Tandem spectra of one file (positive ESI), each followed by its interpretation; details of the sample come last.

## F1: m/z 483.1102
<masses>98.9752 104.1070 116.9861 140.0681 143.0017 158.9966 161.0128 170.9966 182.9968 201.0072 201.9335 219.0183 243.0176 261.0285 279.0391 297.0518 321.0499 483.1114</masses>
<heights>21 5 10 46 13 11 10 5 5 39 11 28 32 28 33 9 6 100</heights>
By mass alone: 104.1070 C5H14NO+. RT = 0.2 min

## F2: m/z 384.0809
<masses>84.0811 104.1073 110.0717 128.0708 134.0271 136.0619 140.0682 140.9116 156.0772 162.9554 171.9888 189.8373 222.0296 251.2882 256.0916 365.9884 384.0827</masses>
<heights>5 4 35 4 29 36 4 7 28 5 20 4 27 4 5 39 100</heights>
Losses from the precursor: C6H10O5 to 222.0296. By mass alone: 136.0619 C5H6N5+, 128.0708 C6H10NO2+, 104.1073 C5H14NO+, 84.0811 C5H10N+. Often a marker: 136.0619 (protonated adenine); isomers are possible. RT = 0.2 min

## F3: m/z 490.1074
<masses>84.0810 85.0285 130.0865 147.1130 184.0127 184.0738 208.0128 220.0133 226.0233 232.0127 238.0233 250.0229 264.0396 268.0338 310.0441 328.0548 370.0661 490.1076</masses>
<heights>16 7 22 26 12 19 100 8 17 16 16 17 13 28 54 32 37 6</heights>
Losses from the precursor: C6H10O5 to 328.0548, C6H12O6 to 310.0441. By mass alone: 147.1130 C6H15N2O2+, 130.0865 C6H12NO2+, 85.0285 C4H5O2+, 84.0810 C5H10N+. Often a marker: 84.0810 (lysine or pipecolate immonium); isomers are possible. RT = 0.3 min

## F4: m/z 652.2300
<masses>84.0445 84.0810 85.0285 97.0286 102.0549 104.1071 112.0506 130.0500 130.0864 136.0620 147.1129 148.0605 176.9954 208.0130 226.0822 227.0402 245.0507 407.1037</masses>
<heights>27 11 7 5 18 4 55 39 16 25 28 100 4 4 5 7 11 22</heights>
Tentative formulas, best first: C24H38N5O16+, score 0.12. By mass alone: 147.1129 C6H15N2O2+, 136.0620 C5H6N5+, 130.0864 C6H12NO2+, 130.0500 C5H8NO3+, 112.0506 C4H6N3O+, 102.0549 C4H8NO2+, 97.0286 C5H5O2+, 85.0285 C4H5O2+, 84.0810 C5H10N+, 84.0445 C4H6NO+. Often a marker: 136.0620 (protonated adenine), 84.0445 (glutamate or glutamine fragment); isomers are possible. RT = 0.3 min

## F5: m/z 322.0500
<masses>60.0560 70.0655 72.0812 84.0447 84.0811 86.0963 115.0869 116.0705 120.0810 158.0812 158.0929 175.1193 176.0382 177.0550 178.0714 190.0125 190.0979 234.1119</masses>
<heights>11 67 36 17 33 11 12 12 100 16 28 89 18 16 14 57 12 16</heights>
By mass alone: 120.0810 C8H10N+, 116.0705 C5H10NO2+, 115.0869 C5H11N2O+, 86.0963 C5H12N+, 84.0811 C5H10N+, 84.0447 C4H6NO+, 72.0812 C4H10N+, 70.0655 C4H8N+. Often a marker: 120.0810 (phenylalanine immonium), 84.0811 (lysine or pipecolate immonium), 84.0447 (glutamate or glutamine fragment); isomers are possible. RT = 0.4 min

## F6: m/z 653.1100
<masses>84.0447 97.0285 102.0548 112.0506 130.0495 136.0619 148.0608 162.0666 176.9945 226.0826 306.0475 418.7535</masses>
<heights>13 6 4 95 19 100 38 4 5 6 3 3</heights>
[M+H]+ of C19H26N8O14P2; a weak lead is Nc1ccn(C2OC(COP(=O)(O)OC3C(COP(=O)(O)O)OC(n4cnc5c(N)ncnc54)C3O)C(O)C2O)c(=O)n1 or something close to it. Class: Pyrimidine nucleotides. RT = 0.4 min.
Peak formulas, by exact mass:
  m/z 176.9945 C5H6O5P+
  m/z 162.0666 C8H8N3O+
  m/z 148.0608 C5H10NO4+
  m/z 136.0619 C5H6N5+
  m/z 130.0495 C5H8NO3+
  m/z 112.0506 C4H6N3O+
  m/z 97.0285 C5H5O2+
  m/z 84.0447 C4H6NO+
Ranked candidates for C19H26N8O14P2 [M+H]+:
  11% Nc1ccn(C2OC(COP(=O)(O)OC3C(CO)OC(n4cnc5c(N)ncnc54)C3OP(=O)(O)O)C(O)C2O)c(=O)n1
  10% Nc1ccn(C2OC(COP(=O)(O)OC3C(COP(=O)(O)O)OC(n4cnc5c(N)ncnc54)C3O)C(O)C2O)c(=O)n1
  7% Nc1ccn(C2OC(COP(=O)(O)OC3C(CO)OC(n4cnc5c(N)ncnc54)C3O)C(OP(=O)(O)O)C2O)c(=O)n1
  3% Nc1ccn(C2OC(COP(=O)(O)OC3C(O)C(COP(=O)(O)O)OC3n3cnc4c(N)ncnc43)C(O)C2O)c(=O)n1
  69% other

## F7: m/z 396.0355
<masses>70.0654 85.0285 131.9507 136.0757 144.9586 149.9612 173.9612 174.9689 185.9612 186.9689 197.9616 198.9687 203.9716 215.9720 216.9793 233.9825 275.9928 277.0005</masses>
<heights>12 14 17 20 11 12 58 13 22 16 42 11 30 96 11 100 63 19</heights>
Reads as inorganic or metal-containing ion. RT = 0.4 min

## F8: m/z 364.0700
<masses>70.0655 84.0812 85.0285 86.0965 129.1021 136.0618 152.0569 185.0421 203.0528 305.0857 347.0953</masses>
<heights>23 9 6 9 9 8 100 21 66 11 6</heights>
By mass alone: 86.0965 C5H12N+, 85.0285 C4H5O2+, 84.0812 C5H10N+, 70.0655 C4H8N+. Often a marker: 70.0655 (proline immonium); isomers are possible. RT = 0.4 min

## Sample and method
Sample origin: Mus musculus
Instrument: Q Exactive
This injection: extract: methanol-water (1:1); method: reverse phase C18, positive ESI, Q Exactive; material: stomach
Dataset: ABX 3D Mouse Plates 1-16
Keywords: 3DMouse
